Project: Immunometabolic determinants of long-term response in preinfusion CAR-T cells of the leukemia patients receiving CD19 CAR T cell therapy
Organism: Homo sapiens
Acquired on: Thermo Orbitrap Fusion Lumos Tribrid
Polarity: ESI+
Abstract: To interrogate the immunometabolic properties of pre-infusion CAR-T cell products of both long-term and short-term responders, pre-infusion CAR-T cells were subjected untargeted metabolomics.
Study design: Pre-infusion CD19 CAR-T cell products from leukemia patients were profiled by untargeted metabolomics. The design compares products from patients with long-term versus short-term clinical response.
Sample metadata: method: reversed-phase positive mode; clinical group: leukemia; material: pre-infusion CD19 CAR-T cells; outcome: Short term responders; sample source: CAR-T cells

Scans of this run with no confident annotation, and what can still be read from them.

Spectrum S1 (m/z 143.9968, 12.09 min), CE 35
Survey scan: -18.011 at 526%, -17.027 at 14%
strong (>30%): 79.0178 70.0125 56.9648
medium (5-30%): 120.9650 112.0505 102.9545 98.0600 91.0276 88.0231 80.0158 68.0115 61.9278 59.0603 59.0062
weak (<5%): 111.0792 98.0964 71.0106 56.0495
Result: By mass alone: 79.0178 C5H3O+.

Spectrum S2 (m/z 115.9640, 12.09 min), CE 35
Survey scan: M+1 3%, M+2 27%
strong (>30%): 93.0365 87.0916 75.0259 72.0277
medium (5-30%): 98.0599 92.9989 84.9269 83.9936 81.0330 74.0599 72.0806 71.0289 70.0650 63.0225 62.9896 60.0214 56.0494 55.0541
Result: Unassigned.

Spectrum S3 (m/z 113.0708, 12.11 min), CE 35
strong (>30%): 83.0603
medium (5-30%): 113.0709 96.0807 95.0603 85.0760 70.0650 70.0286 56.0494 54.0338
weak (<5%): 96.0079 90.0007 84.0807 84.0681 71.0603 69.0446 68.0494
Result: Ion C5H9N2O+, likely [M+H]+ of C5H8N2O; structure open. Confidence 0.76. The spectrum may be mixed.
Assigned peaks: 113.0709 = precursor | 95.0603 = C5H7N2+ loss of H2O | 85.0760 = C4H9N2+ loss of CO | 83.0603 = C4H7N2+ loss of CH2O | 71.0603 = C3H7N2+ loss of C2H2O | 70.0650 = C4H8N+ loss of HNCO | 70.0286 = C3H4NO+ loss of C2H5N | 69.0446 = C3H5N2+ loss of C2H4O | 56.0494 = C3H6N+ loss of C2H3NO | 54.0338 = C3H4N+ loss of C2H5NO
